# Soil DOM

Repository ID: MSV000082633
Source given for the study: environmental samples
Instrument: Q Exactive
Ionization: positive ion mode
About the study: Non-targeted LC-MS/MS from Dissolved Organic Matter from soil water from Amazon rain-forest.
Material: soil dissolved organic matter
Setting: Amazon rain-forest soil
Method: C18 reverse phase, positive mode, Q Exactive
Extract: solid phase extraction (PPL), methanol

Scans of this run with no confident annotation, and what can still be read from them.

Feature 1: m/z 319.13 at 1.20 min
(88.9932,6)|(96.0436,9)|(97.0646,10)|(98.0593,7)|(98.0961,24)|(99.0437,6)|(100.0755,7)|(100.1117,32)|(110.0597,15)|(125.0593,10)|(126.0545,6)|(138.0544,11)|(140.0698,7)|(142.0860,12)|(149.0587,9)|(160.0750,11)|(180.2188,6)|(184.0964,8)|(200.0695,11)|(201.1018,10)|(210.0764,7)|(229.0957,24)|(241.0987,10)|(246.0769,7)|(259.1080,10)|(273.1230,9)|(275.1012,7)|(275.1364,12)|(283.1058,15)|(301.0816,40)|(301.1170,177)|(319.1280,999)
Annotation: Small ions: 142.0860 C7H12NO2+, 138.0544 C7H8NO2+, 125.0593 C7H9O2+, 110.0597 C6H8NO+, 100.1117 C6H14N+, 98.0961 C6H12N+, 97.0646 C6H9O+, 96.0436 C5H6NO+.

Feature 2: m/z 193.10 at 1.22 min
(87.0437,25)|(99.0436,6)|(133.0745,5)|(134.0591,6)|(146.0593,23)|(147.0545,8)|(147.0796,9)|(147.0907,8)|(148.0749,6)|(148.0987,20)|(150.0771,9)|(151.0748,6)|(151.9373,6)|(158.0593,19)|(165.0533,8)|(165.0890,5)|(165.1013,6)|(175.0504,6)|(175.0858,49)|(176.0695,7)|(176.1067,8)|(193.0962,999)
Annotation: Small ions: 87.0437 C4H7O2+.

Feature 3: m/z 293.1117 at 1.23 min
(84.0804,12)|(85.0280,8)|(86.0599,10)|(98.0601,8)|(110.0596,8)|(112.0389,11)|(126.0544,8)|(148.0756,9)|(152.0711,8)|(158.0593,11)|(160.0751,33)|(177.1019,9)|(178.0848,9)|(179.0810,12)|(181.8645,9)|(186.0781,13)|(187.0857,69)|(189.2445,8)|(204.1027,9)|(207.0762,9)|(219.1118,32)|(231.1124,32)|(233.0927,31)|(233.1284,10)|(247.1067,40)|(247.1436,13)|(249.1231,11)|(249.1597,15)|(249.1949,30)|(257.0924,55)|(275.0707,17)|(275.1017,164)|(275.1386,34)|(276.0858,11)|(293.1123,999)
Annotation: Small ions: 112.0389 C5H6NO2+, 110.0596 C6H8NO+, 86.0599 C4H8NO+, 84.0804 C5H10N+.

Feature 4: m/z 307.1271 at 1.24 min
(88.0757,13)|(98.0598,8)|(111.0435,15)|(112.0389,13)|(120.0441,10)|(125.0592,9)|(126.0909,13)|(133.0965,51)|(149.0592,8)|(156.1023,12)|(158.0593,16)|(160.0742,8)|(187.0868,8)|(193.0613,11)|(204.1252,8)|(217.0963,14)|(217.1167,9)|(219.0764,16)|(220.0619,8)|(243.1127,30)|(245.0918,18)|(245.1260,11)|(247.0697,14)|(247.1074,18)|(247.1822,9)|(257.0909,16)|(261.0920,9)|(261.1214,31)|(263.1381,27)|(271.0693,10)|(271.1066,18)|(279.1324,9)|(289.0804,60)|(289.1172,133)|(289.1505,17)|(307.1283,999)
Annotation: Small ions: 133.0965 C5H13N2O2+, 126.0909 C7H12NO+, 125.0592 C7H9O2+, 112.0389 C5H6NO2+, 111.0435 C6H7O2+, 98.0598 C5H8NO+, 88.0757 C4H10NO+.

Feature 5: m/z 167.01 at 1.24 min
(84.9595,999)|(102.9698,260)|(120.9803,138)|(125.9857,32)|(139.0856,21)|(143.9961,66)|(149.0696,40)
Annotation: Likely calcium adduct ion: CaC3H8N2O2Na+.

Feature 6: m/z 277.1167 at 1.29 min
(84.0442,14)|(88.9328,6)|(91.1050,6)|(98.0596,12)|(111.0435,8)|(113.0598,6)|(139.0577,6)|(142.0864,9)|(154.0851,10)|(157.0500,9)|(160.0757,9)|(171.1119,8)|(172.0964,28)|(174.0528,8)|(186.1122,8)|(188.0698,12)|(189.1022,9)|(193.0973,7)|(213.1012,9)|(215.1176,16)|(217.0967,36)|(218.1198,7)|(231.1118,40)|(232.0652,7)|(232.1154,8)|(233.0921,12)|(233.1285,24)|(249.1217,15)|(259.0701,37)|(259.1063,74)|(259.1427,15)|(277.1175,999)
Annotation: Small ions: 172.0964 C8H14NO3+, 171.1119 C8H15N2O2+, 157.0500 C8H5N4+, 111.0435 C6H7O2+, 98.0596 C5H8NO+, 84.0442 C4H6NO+. Commonly read as 84.0442 (glutamate or glutamine fragment), though other structures fit.

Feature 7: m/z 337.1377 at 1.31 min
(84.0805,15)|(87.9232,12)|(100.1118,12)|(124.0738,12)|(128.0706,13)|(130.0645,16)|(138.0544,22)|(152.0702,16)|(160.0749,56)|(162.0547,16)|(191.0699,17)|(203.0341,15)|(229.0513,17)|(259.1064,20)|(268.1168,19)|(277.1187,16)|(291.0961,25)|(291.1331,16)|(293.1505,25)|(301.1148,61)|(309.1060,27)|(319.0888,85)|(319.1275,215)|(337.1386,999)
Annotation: Small ions: 152.0702 C8H10NO2+, 138.0544 C7H8NO2+, 130.0645 C9H8N+, 128.0706 C6H10NO2+, 100.1118 C6H14N+, 84.0805 C5H10N+.

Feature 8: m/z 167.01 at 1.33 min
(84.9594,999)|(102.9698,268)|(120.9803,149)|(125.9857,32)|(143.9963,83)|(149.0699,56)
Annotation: Likely calcium adduct ion: CaC3H8N2O2Na+.

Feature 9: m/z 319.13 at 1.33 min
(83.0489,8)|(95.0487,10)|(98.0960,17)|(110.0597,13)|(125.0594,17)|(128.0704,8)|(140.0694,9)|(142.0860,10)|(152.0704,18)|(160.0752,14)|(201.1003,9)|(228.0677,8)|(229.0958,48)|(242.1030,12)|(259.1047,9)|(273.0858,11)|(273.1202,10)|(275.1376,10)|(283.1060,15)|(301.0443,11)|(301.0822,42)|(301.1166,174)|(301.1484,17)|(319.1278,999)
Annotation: Small ions: 152.0704 C8H10NO2+, 142.0860 C7H12NO2+, 125.0594 C7H9O2+, 110.0597 C6H8NO+, 98.0960 C6H12N+, 95.0487 C6H7O+.

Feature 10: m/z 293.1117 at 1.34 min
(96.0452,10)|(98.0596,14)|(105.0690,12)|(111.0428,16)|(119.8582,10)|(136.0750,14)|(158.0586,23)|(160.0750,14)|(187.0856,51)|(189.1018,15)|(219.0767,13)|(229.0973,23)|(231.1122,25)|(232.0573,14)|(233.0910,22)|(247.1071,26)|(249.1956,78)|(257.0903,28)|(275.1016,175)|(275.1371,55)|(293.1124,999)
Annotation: Small ions: 136.0750 C8H10NO+, 105.0690 C8H9+, 98.0596 C5H8NO+.

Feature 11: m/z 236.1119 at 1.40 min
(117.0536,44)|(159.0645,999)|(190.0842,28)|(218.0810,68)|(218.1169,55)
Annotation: Small ions: 159.0645 C7H11O4+.

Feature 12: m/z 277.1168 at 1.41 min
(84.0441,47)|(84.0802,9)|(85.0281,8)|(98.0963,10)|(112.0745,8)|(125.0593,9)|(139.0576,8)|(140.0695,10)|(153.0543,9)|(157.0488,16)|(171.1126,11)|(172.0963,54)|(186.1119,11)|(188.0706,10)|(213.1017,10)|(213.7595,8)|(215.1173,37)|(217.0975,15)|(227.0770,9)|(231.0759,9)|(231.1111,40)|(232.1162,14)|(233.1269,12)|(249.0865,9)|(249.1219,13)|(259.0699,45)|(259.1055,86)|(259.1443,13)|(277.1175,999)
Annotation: Small ions: 172.0963 C8H14NO3+, 171.1126 C8H15N2O2+, 157.0488 C7H9O4+, 153.0543 C8H9O3+, 125.0593 C7H9O2+, 98.0963 C6H12N+, 85.0281 C4H5O2+, 84.0802 C5H10N+, 84.0441 C4H6NO+. Commonly read as 84.0441 (glutamate or glutamine fragment), though other structures fit.

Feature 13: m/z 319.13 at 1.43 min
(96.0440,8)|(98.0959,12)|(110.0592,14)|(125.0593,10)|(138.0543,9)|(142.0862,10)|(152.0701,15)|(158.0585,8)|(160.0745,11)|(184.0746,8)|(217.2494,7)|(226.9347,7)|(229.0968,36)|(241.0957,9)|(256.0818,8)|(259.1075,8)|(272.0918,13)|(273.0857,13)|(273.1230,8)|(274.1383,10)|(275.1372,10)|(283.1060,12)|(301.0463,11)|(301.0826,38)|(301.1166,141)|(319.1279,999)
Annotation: Small ions: 152.0701 C8H10NO2+, 142.0862 C7H12NO2+, 138.0543 C7H8NO2+, 125.0593 C7H9O2+, 110.0592 C6H8NO+, 98.0959 C6H12N+, 96.0440 C5H6NO+.

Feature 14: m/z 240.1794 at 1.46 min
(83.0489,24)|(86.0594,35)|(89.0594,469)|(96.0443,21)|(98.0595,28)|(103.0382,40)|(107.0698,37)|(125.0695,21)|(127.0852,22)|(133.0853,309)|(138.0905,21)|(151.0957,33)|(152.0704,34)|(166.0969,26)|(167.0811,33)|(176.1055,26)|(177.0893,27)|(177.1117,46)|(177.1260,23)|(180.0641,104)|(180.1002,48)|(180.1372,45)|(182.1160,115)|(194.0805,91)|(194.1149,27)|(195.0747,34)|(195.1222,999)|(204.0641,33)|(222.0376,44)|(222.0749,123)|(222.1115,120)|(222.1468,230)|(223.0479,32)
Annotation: Unknown.

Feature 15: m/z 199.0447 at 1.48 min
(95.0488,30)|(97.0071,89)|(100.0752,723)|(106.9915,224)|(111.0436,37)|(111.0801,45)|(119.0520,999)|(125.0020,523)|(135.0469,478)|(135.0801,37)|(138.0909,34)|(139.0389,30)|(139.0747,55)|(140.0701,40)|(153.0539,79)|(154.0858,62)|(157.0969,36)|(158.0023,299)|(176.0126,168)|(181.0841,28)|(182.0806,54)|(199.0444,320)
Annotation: No confident match or formula.

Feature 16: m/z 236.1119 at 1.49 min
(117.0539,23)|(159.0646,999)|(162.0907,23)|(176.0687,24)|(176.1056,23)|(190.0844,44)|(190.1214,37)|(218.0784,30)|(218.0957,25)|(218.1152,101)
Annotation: Small ions: 159.0646 C7H11O4+.
